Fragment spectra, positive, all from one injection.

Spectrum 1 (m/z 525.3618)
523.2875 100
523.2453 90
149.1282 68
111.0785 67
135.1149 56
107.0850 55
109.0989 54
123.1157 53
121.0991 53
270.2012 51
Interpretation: Fragments with one fitting formula: 149.1282 C6H17N2O2+, 107.0850 C8H11+. Retention 232 s.

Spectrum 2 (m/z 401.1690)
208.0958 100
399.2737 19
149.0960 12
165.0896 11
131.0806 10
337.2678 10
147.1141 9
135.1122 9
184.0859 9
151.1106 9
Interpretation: Fragments with one fitting formula: 149.0960 C10H13O+, 135.1122 C5H15N2O2+, 131.0806 C5H11N2O2+. Retention 248 s.

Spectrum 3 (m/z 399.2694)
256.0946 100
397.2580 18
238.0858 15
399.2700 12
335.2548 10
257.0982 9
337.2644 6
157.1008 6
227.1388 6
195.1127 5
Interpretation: Ion formula probably C20H40NaO6+. This scan alone may not settle the call. Some main peaks are unassigned, so the spectrum may be mixed. Retention 244 s.

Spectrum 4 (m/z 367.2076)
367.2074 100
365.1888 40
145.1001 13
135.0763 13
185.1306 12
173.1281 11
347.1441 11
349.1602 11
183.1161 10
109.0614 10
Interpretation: Ion formula probably C18H32NaO6+. This spectrum alone may not be enough to confirm it. Retention 228 s.

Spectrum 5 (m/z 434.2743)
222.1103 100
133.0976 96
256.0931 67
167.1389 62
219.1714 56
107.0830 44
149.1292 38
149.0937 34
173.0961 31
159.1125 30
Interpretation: Ion formula probably C21H40NO8+. Some main peaks are unassigned, so the spectrum may be mixed. Retention 220 s.

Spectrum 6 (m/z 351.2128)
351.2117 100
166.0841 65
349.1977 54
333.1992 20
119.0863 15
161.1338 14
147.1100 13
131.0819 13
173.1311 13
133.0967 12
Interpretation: Fragments with one fitting formula: 133.0967 C5H13N2O2+. Retention 253 s.

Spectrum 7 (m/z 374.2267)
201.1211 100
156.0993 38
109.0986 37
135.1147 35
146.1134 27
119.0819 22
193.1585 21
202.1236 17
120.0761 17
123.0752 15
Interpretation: Ion formula probably C17H32N3O6+. This scan alone may not settle the call. Retention 204 s.

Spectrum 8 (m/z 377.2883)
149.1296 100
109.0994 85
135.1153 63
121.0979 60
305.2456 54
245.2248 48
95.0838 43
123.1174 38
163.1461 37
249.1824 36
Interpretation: Ion formula probably C20H41O6+. This ion alone may not settle the call. Some main peaks are unassigned, so the spectrum may be mixed. Retention 218 s.

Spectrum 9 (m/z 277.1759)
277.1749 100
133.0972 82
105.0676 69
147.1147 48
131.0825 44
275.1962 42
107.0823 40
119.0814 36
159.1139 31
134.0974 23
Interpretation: Fragments with one fitting formula: 133.0972 C5H13N2O2+, 119.0814 C4H11N2O2+. Retention 252 s.

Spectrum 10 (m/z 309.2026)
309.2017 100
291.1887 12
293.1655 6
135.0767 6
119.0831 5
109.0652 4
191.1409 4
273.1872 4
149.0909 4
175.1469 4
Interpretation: Fragments with one fitting formula: 109.0652 C7H9O+. Retention 229 s.

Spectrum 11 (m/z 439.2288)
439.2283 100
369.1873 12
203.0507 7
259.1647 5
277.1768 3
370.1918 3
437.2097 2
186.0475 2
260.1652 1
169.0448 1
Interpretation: Ion formula probably C21H36NaO8+. This scan alone may not settle the call. Retention 223 s.

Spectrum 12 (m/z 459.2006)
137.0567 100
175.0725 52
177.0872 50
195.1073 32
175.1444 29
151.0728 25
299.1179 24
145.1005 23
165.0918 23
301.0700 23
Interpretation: Ion formula probably C25H31O8+. This ion alone may not settle the call. Some main peaks are unassigned, so the spectrum may be mixed. Retention 206 s.

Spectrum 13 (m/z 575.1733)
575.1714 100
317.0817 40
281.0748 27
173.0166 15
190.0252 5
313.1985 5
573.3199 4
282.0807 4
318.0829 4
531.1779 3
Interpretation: Composition C26H32NaO13+; not identified further. This scan alone may not settle the call. Retention 224 s.

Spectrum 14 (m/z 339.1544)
222.1101 100
166.0474 64
180.0632 42
223.1153 12
204.0994 6
167.0490 6
136.0748 5 C8H10NO+
337.1622 5
181.0662 5
337.1933 4
Interpretation: Likely formula C16H22N2O6 ([M+H]+, ion C16H23N2O6+). Retention 215 s.
Possible structures for C16H22N2O6 [M+H]+ (probability): CC(C)CC(Nc1cc(C(=O)O)ccc1O)C(=O)NC(C)C(=O)O (in silico), p=0.15; something else, p=0.85

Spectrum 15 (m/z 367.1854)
208.0944 100
190.0844 11
209.0985 11
153.0396 4 C4H9O6+
164.1049 4
Interpretation: Likely formula C18H26N2O6 ([M+H]+, ion C18H27N2O6+). This scan alone may not settle the call. Retention 231 s.

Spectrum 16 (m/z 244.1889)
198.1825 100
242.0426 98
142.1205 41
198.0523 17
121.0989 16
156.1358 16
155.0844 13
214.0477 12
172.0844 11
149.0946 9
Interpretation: Ion formula probably C13H26NO3+. This scan alone may not settle the call. Some main peaks are unassigned, so the spectrum may be mixed. Retention 206 s.

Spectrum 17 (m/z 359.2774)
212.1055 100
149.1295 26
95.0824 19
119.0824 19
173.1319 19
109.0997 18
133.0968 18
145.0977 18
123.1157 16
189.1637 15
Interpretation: Composition C20H39O5+; not identified further. This scan alone may not settle the call. Some main peaks are unassigned, so the spectrum may be mixed. Retention 241 s.

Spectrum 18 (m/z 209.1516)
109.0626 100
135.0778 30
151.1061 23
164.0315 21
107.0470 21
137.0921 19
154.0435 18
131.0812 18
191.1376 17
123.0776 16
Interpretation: Ion formula probably C11H22NaO2+. This scan alone may not settle the call. Retention 232 s.

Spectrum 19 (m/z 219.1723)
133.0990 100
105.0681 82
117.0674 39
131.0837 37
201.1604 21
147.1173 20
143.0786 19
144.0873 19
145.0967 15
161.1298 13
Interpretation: Fragments with one fitting formula: 147.1173 C11H15+. Retention 222 s.

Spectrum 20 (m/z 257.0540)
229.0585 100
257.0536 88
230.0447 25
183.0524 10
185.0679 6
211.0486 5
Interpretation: Precursor loses CO to 229.0585. Retention 211 s.

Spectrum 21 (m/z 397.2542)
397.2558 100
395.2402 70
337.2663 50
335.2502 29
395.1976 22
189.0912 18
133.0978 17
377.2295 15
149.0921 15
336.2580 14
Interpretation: Fragments with one fitting formula: 149.0921 C5H13N2O3+. Retention 239 s.

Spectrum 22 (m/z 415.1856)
256.0955 100 C15H14NO3+ loss of C7H13NO3
257.0972 11
238.0835 10 C12H14O5+•
159.1127 7 C7H15N2O2+
133.1005 6 C10H13+
105.0676 5
178.0492 5 C9H8NO3+
107.0825 4
160.0362 4
95.0802 3
Interpretation: Likely formula C22H26N2O6 ([M+H]+, ion C22H27N2O6+). Retention 259 s.

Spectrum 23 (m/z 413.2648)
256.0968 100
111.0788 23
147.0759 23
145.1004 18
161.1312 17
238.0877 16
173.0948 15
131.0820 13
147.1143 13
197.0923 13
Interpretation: Ion formula probably C24H38NaO4+. Some main peaks are unassigned, so the spectrum may be mixed. Retention 255 s.

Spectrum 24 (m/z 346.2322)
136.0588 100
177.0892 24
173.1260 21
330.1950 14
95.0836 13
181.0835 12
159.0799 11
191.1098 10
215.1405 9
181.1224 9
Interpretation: Not annotated. Retention 203 s.

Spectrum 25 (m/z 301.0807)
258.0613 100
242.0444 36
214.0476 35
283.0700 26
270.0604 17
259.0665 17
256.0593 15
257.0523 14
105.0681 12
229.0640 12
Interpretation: Precursor loses H2O to 283.0700, CH3NO to 256.0593. Retention 208 s.

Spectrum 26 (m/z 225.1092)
109.0262 100 C4H6NaO2+ loss of C6H12O2
123.0414 15 C5H8NaO2+ loss of C5H10O2
179.1055 13
105.0685 12
117.0686 9
110.0321 9
133.0971 8
107.0838 8
128.0596 7
165.0693 7
Interpretation: Ion formula probably C10H18NaO4+. Retention 244 s.

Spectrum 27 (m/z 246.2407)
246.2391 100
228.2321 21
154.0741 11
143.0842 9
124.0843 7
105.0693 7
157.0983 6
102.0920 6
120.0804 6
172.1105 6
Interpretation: No confident match or formula. Retention 257 s.

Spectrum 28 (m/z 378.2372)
121.1000 100
147.1127 78 C6H15N2O2+
136.0731 74
137.0592 72 C8H9O2+
223.1391 69
125.0956 63 C8H13O+
120.0778 58
319.1535 58
189.1138 58 C12H15NO+•
165.0896 57 C8H11N3O+•
Interpretation: Likely formula C20H31N3O4 ([M+H]+, ion C20H32N3O4+). This scan alone may not settle the call. Retention 201 s.
Possible structures for C20H31N3O4 [M+H]+ (probability): Val-Ile-Phe, CCC(C)C(NC(=O)C(N)C(C)C)C(=O)NC(Cc1ccccc1)C(=O)O, p=0.05; Val-Leu-Phe, CC(C)CC(NC(=O)C(N)C(C)C)C(=O)NC(Cc1ccccc1)C(=O)O, p=0.05; Leu-Val-Phe, CC(C)CC(N)C(=O)NC(C(=O)NC(Cc1ccccc1)C(=O)O)C(C)C, p=0.04; Ile-Val-Phe, CCC(C)C(N)C(=O)NC(C(=O)NC(Cc1ccccc1)C(=O)O)C(C)C, p=0.03; something else, p=0.83

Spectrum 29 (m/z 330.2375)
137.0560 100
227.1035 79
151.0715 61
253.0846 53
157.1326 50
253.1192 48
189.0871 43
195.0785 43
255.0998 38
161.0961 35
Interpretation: Ion formula probably C16H32N3O4+. This scan alone may not settle the call. Some main peaks are unassigned, so the spectrum may be mixed. Retention 205 s.

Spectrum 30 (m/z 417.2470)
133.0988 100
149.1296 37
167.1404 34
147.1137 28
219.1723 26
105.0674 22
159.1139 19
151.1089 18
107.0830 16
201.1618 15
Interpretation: Composition C21H37O8+; not identified further. This scan alone may not settle the call. Some main peaks are unassigned, so the spectrum may be mixed. Retention 222 s.

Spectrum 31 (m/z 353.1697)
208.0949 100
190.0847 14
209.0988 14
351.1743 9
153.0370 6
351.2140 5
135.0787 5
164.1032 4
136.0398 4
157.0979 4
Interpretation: Ion formula probably C17H25N2O6+. This spectrum alone may not be enough to confirm it. Retention 218 s.

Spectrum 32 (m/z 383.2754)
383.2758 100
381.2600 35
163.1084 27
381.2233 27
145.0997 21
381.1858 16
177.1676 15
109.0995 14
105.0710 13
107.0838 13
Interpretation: No annotation. Retention 255 s.

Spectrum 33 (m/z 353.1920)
291.1917 100 C16H28NaO3+ loss of CH2O3
353.1936 59 C17H30NaO6+ (precursor)
305.1891 42
351.1768 42
287.1812 35 C13H28NaO5+ loss of C4H2O
292.1966 25
351.1435 19
269.1747 18 C15H25O4+ loss of C2H5NaO2
149.0951 17 C10H13O+
105.0691 14 C8H9+
Interpretation: Ion formula probably C17H30NaO6+. This scan alone may not settle the call. Retention 207 s.

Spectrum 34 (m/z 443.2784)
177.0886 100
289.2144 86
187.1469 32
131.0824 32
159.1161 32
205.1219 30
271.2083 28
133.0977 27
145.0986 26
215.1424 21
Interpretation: Ion formula probably C27H39O5+. Some main peaks are unassigned, so the spectrum may be mixed. Retention 229 s.

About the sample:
Sample origin: Atta texana
Acquired on: maXis
Extract: dichloromethane-methanol (2:1)
Method: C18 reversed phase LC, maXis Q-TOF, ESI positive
Material: fungus garden
Setting: fungus garden layer A
Project: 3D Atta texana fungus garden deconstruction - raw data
